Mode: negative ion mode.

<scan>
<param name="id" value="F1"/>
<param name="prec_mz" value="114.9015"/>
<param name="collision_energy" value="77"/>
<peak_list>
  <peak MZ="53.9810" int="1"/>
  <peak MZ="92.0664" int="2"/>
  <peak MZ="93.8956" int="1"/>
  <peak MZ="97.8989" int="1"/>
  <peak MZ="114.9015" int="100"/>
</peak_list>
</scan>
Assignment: Reads as inorganic or metal-containing ion. Elutes at 254 s.

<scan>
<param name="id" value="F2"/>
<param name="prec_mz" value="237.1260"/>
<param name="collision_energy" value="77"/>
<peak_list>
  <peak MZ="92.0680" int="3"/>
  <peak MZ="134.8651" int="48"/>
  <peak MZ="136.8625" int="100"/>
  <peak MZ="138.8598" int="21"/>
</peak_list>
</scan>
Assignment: The ion is C11H22ClO3-. Another ion of the same compound would help confirm this. Some main peaks are unassigned, so the spectrum may be mixed. The spectrum may be mixed. Elutes at 255 s.

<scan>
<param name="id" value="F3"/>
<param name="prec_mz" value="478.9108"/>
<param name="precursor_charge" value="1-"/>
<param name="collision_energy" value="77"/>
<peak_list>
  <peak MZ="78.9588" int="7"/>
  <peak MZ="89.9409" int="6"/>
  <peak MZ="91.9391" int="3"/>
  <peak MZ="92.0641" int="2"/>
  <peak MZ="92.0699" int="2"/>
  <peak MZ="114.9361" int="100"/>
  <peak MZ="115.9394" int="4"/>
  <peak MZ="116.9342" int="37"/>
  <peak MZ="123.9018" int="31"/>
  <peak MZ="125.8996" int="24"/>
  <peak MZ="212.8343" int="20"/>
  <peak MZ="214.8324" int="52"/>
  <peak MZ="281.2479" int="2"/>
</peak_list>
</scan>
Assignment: Reads as inorganic or metal-containing ion. Elutes at 256 s.

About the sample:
Acquired on: Thermo Q Exactive Orbitrap
Preparation in this study: Cells quenched with liquid nitrogen, extracted with ice-cold methanol by freeze/thaw cycles, dried and resuspended. ZIC-pHILIC HILIC on Dionex 3000 with Q Exactive Orbitrap, positive/negative polarity switching, full scan.
Run details: run type: pooled QC; method: MS/MS negative mode; material: Cultured cells; chromatography: HILIC; SeQuant ZIC-pHILIC (150 x 4.2 mm, 5 um)
Title: Chemoresistant Cancer Cell Lines are Characterized by Migratory, Amino Acid Metabolism, Protein Catabolism and IFN1 Signalling Perturbations
